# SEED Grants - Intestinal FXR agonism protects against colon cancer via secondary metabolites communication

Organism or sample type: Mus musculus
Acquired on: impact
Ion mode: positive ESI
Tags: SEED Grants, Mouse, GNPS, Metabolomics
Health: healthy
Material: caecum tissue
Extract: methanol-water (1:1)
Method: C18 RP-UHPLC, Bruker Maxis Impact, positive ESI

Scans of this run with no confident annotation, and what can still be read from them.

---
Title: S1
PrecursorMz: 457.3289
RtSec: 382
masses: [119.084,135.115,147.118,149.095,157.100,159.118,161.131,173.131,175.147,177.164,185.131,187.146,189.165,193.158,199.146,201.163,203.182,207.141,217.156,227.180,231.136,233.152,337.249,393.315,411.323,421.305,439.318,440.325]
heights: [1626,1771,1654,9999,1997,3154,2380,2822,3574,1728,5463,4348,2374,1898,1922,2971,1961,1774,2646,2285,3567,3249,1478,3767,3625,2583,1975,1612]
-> Ion formula C29H45O4+; adduct and structure open. A better scan would help confirm this.

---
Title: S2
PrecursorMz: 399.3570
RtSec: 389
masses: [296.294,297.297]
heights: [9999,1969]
ion: ["C19H38NO+ loss of C4H9NO2",null]
-> [M+H]+ of C23H46N2O3; probably pendecamaine, CCCCCCCCCCCCCCCC(=O)NCCC[N+](C)(C)CC(=O)[O-] or a near isomer. Likely class: Carboxylic acids and derivatives. (p = 0.80).
Structure candidates for C23H46N2O3 [M+H]+, most likely first: 80% pendecamaine, CCCCCCCCCCCCCCCC(=O)NCCC[N+](C)(C)CC(=O)[O-]; 20% something else

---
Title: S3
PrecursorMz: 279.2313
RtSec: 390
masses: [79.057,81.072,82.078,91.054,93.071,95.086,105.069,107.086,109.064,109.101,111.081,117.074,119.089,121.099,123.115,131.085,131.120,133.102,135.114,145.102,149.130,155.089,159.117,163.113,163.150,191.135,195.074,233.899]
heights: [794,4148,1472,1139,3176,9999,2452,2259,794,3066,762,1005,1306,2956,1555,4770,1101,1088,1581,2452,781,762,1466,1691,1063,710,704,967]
ion: [null,null,null,"C7H7+ loss of C11H24O2",null,"C7H11+ loss of C11H20O2","C8H9+ loss of C10H22O2","C8H11+ loss of C10H20O2","C7H9O+ loss of C11H22O","C8H13+ loss of C10H18O2","C7H11O+ loss of C11H20O",null,null,null,null,"C10H11+ loss of C8H20O2",null,null,null,null,null,null,null,null,null,null,null,null]
-> Ion formula C18H31O2+; adduct and structure open. A better scan would help confirm this. (p = 0.98)

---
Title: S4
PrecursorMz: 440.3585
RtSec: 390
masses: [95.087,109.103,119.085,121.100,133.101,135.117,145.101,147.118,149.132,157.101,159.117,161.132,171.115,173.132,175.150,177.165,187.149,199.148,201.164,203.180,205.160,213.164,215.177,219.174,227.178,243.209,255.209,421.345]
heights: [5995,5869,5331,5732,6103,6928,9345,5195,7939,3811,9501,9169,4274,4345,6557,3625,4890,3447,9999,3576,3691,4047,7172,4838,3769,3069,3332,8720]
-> Ion formula C30H47O2+; adduct and structure open. What was isolated is the M+1 isotope of that ion. (p = 0.95)

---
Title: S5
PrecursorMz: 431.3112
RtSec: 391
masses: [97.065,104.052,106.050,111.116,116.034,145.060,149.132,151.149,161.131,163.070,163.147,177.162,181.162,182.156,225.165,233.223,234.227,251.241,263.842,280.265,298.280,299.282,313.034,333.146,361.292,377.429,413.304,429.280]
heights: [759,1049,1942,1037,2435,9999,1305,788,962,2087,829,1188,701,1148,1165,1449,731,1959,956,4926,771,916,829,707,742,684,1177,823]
ion: ["C6H9O+",null,"C3H8NO3+","C8H15+","C4H6NO3+","C5H9N2O3+","C11H17+",null,null,null,"C12H19+",null,null,null,null,null,null,null,null,null,null,null,null,null,null,null,null,null]
-> Best ion formula, uncertain: C22H43N2O6+. A better scan would help confirm this. (p = 0.77)

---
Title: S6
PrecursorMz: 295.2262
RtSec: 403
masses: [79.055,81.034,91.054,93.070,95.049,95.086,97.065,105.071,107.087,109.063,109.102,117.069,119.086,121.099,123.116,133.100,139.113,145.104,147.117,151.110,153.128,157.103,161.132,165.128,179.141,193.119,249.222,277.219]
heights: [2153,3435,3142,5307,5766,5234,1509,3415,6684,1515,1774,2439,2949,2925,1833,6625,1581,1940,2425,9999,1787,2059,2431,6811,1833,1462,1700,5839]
ion: ["C6H7+",null,"C7H7+","C7H9+","C6H7O+","C7H11+","C6H9O+ loss of C12H22O2",null,null,null,"C8H13+ loss of C10H18O3","C9H9+ loss of C9H22O3","C9H11+ loss of C9H20O3",null,"C9H15+ loss of C9H16O3","C10H13+ loss of C8H18O3",null,null,"C11H15+ loss of C7H16O3",null,"C10H17O+ loss of C8H14O2",null,"C12H17+ loss of C6H14O3","C11H17O+ loss of C7H14O2",null,null,"C17H29O+ loss of CH2O2",null]
-> Ion C18H31O3+, likely [M+H]+ of C18H30O3; structure open. A better scan would help confirm this. (p = 0.88)

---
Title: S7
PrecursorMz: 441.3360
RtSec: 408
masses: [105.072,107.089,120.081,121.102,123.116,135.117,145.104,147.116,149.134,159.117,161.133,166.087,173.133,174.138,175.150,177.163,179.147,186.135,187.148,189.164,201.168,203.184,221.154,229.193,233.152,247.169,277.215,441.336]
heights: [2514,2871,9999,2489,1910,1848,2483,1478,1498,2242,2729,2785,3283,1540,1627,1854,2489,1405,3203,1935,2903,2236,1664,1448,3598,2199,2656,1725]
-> Small ions: 173.133 C13H17+, 161.133 C12H17+, 159.117 C12H15+, 135.117 C10H15+, 120.081 C8H10N+.

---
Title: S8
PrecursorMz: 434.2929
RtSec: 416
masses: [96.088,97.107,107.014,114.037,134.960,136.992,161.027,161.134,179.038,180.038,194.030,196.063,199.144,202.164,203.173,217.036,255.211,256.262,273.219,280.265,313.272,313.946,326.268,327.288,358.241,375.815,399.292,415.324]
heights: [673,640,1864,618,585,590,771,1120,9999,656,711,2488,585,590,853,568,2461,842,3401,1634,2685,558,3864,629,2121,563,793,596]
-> Ion formula C22H44NO5S+; adduct and structure open. A better scan would help confirm this.

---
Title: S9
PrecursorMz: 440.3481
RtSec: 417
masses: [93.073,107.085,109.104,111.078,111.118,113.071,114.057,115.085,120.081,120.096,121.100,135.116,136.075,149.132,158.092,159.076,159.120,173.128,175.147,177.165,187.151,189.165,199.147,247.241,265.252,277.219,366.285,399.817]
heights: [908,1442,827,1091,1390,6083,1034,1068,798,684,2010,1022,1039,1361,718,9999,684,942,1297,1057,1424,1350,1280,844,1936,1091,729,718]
ion: [null,"C8H11+",null,null,null,"C5H9N2O+",null,"C5H11N2O+","C8H10N+",null,"C9H13+","C10H15+","C8H10NO+","C11H17+","C6H12N3O2+","C6H11N2O3+",null,"C8H17N2O2+","C13H19+",null,null,null,null,"C18H31+ loss of C6H15N3O4","C18H33O+ loss of C6H13N3O3",null,null,null]
-> Ion C24H46N3O4+, likely [M+H]+ of C24H45N3O4; structure open. Likely class: Carboxylic acids and derivatives. (p = 0.80)

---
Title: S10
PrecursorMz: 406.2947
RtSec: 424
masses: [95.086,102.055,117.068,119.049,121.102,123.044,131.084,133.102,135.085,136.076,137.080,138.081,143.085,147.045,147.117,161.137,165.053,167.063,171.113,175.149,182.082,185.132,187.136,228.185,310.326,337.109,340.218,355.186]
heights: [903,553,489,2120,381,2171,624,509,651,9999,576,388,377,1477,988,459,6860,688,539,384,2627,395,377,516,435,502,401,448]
ion: ["C7H11+","C4H8NO2+",null,"C8H7O+",null,"C7H7O2+",null,null,null,"C8H10NO+",null,null,null,null,"C11H15+",null,"C9H9O3+",null,null,null,null,null,null,null,null,null,null,null]
-> Tentatively Tyr-C15:0, CCCCCCCCCCCCCCC(=O)NC(Cc1ccc(O)cc1)C(=O)O or a related isomer (C24H39NO4, [M+H]+). A better scan would help confirm this. (p = 0.61).
Structure candidates for C24H39NO4 [M+H]+, most likely first: 18% Tyr-C15:0, CCCCCCCCCCCCCCC(=O)NC(Cc1ccc(O)cc1)C(=O)O; 6% methyl 3-(4-hydroxyphenyl)-2-(tetradecanoylamino)propanoate, CCCCCCCCCCCCCC(=O)NC(Cc1ccc(O)cc1)C(=O)OC; 76% something else

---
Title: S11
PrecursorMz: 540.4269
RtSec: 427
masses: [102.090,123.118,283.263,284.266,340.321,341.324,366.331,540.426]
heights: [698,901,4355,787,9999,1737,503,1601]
ion: ["C5H12NO+",null,"C18H35O2+",null,"C21H42NO2+",null,null,"C31H58NO6+ (precursor)"]
-> Ion C31H58NO6+, likely [M+H]+ of C31H57NO6; structure open. Likely class: Fatty Acyls. (p = 0.81).
Structure candidates for C31H57NO6 [M+H]+, most likely first: 23% CCCCCCCCCCCCCCCC(=O)OCCN1C(C)(C)CC(OC(=O)CCC(=O)O)CC1(C)C (in silico); 77% something else

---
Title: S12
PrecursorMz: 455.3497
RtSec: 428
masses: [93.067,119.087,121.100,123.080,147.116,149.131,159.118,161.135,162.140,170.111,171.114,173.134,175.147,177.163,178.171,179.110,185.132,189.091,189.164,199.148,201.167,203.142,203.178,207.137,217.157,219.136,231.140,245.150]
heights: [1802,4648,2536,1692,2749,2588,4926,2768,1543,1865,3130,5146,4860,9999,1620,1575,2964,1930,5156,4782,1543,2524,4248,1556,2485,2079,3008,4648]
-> Ion formula C30H47O3+; adduct and structure open. A better scan would help confirm this.

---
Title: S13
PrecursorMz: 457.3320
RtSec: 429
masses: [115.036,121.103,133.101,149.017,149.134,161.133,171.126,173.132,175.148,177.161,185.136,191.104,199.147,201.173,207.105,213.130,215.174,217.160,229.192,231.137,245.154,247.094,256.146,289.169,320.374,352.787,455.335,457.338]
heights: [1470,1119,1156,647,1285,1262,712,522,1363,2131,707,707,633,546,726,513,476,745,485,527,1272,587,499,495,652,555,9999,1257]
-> Best ion formula, uncertain: C29H45O4+. A better scan would help confirm this. Much of the strong signal is not assigned to this ion.

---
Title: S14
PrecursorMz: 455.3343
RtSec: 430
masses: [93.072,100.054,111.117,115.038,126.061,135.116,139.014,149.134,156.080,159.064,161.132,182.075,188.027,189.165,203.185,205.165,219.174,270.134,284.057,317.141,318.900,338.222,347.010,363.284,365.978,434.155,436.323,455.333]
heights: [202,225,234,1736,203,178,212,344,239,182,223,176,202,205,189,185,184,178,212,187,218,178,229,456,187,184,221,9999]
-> Best ion formula, uncertain: C24H48NaO6+. A better scan would help confirm this.

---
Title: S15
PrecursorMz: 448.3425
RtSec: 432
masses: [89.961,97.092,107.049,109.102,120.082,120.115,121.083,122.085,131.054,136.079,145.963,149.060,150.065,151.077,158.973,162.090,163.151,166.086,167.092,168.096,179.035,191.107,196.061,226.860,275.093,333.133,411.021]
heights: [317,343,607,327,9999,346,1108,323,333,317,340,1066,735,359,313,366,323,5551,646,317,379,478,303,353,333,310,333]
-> Ion formula C27H46NO4+; adduct and structure open. A better scan would help confirm this.

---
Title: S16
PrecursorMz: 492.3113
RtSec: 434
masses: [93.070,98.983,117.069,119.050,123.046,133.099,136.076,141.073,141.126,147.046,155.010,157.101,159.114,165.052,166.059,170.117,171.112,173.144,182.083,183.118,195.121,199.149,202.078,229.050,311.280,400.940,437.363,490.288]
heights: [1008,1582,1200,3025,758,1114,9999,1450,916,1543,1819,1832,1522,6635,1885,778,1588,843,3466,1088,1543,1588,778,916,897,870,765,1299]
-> Ion formula C31H42NO4+; adduct and structure open. Much of the strong signal is not assigned to this ion.

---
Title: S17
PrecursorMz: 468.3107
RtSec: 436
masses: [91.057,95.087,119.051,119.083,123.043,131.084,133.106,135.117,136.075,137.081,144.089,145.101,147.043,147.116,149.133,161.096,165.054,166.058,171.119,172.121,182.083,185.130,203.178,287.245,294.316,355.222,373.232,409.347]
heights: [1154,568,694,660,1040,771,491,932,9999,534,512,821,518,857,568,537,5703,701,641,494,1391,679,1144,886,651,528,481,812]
ion: [null,null,null,null,null,null,null,"C10H15+","C8H10NO+",null,null,"C11H13+",null,"C11H15+",null,"C11H13O+","C9H9O3+",null,null,null,null,null,null,null,null,null,null,null]
-> Probably FA 20:4 amide of tyrosine, C29H41NO4, as [M+H]+. A better scan would help confirm this. (p = 0.71)

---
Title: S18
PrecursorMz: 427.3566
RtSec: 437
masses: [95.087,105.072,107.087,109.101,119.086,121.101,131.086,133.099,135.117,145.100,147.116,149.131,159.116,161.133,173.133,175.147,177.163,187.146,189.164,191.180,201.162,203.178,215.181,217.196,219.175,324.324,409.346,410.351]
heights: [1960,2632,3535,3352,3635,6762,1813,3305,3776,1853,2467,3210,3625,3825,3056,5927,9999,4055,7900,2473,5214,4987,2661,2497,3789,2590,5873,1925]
ion: [null,null,null,"C8H13+","C9H11+","C9H13+","C10H11+",null,"C10H15+",null,"C11H15+",null,"C12H15+","C12H17+",null,"C13H19+","C13H21+",null,"C14H21+","C14H23+",null,null,null,null,null,null,"C29H45O+ loss of H2O",null]
-> Ion formula C29H47O2+; adduct and structure open. A better scan would help confirm this. (p = 0.98)

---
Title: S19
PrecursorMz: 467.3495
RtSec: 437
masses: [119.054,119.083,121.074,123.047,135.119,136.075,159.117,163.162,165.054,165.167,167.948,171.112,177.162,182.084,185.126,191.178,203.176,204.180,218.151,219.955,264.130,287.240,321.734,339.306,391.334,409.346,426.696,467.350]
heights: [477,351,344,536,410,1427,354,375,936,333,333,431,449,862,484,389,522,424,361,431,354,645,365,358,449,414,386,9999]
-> Small ions: 159.117 C12H15+.
